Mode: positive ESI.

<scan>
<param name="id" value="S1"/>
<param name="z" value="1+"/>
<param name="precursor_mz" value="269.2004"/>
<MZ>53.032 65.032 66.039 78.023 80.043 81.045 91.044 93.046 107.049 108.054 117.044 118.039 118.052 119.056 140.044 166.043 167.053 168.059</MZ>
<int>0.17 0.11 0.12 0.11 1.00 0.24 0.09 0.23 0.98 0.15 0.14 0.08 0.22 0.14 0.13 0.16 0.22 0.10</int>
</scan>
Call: The ion is C18H25N2+. A better scan would help confirm this. Some main peaks are unassigned, so the spectrum may be mixed. It comes off at 1.8 min.

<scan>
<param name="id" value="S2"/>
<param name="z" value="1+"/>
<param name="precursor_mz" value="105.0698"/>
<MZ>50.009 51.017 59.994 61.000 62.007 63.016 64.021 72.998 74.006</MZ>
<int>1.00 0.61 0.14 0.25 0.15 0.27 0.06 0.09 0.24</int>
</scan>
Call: The ion is C8H9+. Some main peaks are unassigned, so the spectrum may be mixed. It comes off at 1.9 min.

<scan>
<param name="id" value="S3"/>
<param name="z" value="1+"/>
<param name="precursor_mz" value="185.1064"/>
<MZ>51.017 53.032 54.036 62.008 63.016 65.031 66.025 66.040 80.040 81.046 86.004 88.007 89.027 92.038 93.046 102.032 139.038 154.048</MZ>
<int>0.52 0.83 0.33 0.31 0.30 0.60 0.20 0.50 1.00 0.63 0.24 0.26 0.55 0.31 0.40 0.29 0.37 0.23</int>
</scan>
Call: The ion is C12H13N2+. A better scan would help confirm this. Some main peaks are unassigned, so the spectrum may be mixed. It comes off at 1.8 min.

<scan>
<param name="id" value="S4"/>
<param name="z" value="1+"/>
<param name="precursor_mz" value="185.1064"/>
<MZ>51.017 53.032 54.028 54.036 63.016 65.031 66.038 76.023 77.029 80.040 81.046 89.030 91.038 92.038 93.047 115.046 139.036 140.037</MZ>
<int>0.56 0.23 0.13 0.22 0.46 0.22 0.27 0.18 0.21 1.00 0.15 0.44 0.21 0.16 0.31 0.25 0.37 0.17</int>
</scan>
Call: The ion is C12H13N2+. A better scan would help confirm this. Some main peaks are unassigned, so the spectrum may be mixed. It comes off at 1.8 min.

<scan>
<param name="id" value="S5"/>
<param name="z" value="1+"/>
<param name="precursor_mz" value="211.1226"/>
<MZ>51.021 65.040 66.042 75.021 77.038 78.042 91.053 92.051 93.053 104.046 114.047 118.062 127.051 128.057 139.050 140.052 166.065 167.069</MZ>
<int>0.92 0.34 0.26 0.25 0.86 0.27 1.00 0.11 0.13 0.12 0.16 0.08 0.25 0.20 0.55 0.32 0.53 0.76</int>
<ann>"C4H3+" "C5H5+" "" "" "C6H5+" "" "C7H7+" "" "" "" "" "" "" "" "" "" "C12H8N+ loss of C2H7N" ""</ann>
</scan>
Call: Likely formula C14H14N2 ([M+H]+, ion C14H15N2+). A better scan would help confirm this. Estimated probability 0.81. It comes off at 1.8 min.

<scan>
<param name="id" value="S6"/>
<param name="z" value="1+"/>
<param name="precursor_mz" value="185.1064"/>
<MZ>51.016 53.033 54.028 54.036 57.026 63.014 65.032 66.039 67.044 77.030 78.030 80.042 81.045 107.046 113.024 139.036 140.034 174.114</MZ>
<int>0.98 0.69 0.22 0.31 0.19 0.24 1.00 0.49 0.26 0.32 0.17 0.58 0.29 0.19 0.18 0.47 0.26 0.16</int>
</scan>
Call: The ion is C12H13N2+. A better scan would help confirm this. Some main peaks are unassigned, so the spectrum may be mixed. It comes off at 1.8 min.

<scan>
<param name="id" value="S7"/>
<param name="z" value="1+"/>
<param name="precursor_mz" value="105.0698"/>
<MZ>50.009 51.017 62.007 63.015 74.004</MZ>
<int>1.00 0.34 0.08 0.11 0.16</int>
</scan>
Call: The ion is C8H9+. Some main peaks are unassigned, so the spectrum may be mixed. It comes off at 1.9 min.

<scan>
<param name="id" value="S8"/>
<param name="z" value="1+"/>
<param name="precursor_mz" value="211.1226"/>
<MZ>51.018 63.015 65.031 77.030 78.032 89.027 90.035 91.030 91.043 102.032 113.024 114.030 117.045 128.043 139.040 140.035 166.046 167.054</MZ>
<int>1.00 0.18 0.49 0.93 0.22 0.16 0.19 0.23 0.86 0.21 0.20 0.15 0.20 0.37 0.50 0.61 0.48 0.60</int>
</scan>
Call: Tentative composition C14H15N2+. A better scan would help confirm this. Some main peaks are unassigned, so the spectrum may be mixed. It comes off at 1.8 min.

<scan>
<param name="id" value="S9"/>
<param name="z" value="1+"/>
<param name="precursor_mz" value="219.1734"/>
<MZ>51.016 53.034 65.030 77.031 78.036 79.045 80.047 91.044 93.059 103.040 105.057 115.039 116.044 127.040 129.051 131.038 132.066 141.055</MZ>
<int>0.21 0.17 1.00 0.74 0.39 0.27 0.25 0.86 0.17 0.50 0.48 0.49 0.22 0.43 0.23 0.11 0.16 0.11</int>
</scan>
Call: Tentative composition C15H23O+. A better scan would help confirm this. Some main peaks are unassigned, so the spectrum may be mixed. It comes off at 1.7 min.

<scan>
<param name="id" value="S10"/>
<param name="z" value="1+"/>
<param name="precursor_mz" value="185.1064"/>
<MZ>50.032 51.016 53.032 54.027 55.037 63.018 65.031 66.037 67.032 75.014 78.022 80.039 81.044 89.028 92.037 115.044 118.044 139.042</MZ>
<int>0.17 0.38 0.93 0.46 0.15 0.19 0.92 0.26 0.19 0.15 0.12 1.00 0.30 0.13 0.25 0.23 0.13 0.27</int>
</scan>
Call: The ion is C12H13N2+. A better scan would help confirm this. Some main peaks are unassigned, so the spectrum may be mixed. It comes off at 1.8 min.

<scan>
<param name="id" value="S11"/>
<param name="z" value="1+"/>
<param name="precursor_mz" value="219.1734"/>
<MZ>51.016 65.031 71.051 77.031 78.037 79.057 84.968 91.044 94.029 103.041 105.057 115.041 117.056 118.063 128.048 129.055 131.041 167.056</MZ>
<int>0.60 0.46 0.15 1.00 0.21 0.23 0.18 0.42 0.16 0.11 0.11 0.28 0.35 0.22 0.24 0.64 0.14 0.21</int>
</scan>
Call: The ion is C15H23O+. A better scan would help confirm this. Some main peaks are unassigned, so the spectrum may be mixed. It comes off at 1.8 min.

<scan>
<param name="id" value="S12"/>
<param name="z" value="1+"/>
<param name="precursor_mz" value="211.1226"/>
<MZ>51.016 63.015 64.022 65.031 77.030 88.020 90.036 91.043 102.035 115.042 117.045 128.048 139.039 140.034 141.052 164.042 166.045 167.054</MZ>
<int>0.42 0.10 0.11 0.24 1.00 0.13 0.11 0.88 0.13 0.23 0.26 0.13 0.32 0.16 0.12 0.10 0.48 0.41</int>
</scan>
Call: The ion is C14H15N2+. A better scan would help confirm this. Some main peaks are unassigned, so the spectrum may be mixed. It comes off at 1.9 min.

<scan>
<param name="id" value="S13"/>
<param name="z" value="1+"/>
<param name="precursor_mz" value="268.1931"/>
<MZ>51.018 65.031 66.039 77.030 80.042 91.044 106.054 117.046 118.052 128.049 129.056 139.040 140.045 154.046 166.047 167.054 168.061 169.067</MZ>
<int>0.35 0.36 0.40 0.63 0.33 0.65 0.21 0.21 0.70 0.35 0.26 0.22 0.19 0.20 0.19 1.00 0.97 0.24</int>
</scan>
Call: No confident formula. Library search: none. It comes off at 1.8 min.

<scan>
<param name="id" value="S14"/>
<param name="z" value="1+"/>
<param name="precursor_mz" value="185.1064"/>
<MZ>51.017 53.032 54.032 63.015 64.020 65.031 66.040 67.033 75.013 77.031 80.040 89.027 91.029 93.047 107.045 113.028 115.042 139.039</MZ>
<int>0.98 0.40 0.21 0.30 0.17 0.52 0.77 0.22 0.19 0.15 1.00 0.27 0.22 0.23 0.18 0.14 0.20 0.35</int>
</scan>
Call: The ion is C12H13N2+. A better scan would help confirm this. Some main peaks are unassigned, so the spectrum may be mixed. It comes off at 1.8 min.

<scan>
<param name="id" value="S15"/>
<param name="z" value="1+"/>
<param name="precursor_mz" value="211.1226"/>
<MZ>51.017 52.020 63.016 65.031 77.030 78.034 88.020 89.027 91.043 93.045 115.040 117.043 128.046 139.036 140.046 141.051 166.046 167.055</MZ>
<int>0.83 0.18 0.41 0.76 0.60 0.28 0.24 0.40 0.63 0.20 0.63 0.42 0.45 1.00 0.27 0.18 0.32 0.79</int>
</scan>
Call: Tentative composition C14H15N2+. A better scan would help confirm this. Some main peaks are unassigned, so the spectrum may be mixed. It comes off at 1.8 min.

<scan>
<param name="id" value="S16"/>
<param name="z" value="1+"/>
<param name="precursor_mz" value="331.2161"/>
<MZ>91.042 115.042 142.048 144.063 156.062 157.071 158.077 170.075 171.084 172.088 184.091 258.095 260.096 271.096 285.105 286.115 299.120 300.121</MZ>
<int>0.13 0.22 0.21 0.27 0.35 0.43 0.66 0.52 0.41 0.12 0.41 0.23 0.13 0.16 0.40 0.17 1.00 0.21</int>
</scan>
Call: Tentative composition C23H27N2+. A better scan would help confirm this. Some main peaks are unassigned, so the spectrum may be mixed. It comes off at 1.7 min.

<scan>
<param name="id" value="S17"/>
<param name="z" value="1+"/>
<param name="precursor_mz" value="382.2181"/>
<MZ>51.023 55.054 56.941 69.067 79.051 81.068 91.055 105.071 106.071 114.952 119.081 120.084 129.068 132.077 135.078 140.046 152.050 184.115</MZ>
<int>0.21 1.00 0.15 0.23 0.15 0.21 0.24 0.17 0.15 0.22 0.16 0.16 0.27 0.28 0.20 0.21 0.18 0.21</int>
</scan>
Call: Small ions: 55.054 C4H7+, 51.023 C4H3+. No confident formula. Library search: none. It comes off at 1.8 min.

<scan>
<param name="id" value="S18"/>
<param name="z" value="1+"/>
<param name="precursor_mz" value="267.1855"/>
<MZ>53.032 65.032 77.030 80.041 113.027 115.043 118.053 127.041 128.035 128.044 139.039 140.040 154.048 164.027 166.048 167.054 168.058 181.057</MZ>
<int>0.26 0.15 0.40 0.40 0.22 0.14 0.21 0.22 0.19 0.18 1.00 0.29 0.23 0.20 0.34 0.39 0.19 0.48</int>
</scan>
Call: Tentative composition C18H23N2+. A better scan would help confirm this. Some main peaks are unassigned, so the spectrum may be mixed. It comes off at 1.8 min.

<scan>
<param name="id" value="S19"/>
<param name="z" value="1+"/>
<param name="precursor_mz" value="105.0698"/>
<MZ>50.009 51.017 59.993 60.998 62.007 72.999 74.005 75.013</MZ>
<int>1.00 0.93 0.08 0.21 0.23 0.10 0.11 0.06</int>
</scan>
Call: The ion is C8H9+. Some main peaks are unassigned, so the spectrum may be mixed. It comes off at 1.9 min.

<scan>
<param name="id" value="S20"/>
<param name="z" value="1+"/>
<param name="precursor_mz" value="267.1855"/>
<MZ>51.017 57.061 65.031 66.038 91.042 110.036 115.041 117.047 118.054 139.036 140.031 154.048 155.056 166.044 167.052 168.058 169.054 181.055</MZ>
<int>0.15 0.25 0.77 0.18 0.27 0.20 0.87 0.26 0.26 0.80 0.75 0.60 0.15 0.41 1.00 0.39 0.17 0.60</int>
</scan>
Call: Tentative composition C18H23N2+. A better scan would help confirm this. Some main peaks are unassigned, so the spectrum may be mixed. It comes off at 1.8 min.

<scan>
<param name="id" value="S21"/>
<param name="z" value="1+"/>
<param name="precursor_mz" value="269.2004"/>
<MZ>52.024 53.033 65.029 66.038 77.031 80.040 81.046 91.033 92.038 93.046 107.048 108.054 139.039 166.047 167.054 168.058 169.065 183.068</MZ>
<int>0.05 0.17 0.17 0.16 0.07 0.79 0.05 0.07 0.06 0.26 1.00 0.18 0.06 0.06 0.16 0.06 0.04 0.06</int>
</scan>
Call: The ion is C18H25N2+. A better scan would help confirm this. Some main peaks are unassigned, so the spectrum may be mixed. It comes off at 1.8 min.

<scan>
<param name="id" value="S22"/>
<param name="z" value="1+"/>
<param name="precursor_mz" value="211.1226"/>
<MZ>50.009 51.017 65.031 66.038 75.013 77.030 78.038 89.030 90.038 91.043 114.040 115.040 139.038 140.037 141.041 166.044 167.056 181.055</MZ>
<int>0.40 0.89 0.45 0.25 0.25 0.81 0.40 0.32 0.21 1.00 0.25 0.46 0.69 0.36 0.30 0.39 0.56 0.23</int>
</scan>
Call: Tentative composition C14H15N2+. A better scan would help confirm this. Some main peaks are unassigned, so the spectrum may be mixed. It comes off at 1.8 min.

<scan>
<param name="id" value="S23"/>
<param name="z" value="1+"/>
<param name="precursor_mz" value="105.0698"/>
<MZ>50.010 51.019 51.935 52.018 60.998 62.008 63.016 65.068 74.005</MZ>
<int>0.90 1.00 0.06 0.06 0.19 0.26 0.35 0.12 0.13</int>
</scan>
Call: The ion is C8H9+. Some main peaks are unassigned, so the spectrum may be mixed. It comes off at 1.9 min.

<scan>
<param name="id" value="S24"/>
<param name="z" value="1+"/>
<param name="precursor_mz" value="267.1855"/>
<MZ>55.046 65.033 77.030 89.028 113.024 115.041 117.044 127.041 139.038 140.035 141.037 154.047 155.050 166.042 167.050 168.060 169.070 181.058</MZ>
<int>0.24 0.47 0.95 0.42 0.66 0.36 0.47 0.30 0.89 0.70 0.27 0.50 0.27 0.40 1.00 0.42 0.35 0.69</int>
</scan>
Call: Tentative composition C18H23N2+. A better scan would help confirm this. Some main peaks are unassigned, so the spectrum may be mixed. It comes off at 1.7 min.

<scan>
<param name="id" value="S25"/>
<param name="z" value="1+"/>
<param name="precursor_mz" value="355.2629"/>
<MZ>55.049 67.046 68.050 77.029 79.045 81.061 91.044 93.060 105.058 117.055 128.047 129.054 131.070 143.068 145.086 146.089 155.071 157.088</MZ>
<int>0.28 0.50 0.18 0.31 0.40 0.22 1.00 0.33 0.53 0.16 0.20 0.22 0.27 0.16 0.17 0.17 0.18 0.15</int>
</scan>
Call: Tentative composition C24H35O2+. This ion alone may not settle the call. Some main peaks are unassigned, so the spectrum may be mixed. It comes off at 1.9 min.

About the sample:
Organism: Antarctic bacteria
Acquired on: Agilent QTOF
Project: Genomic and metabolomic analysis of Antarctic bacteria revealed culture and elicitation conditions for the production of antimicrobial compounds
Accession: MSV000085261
